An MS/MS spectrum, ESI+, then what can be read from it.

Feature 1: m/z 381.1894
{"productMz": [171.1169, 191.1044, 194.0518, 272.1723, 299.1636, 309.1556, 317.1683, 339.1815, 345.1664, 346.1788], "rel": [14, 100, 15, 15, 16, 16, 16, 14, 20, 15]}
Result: Neutral losses: 2 H2O to 345.1664, C2H2O to 339.1815. Retention time: 3.7 min.

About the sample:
Sample origin: Homo sapiens
MS platform: maXis
Preparation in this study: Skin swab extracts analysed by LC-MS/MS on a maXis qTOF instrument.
Material: skin swab extract
Data set: skin swabs
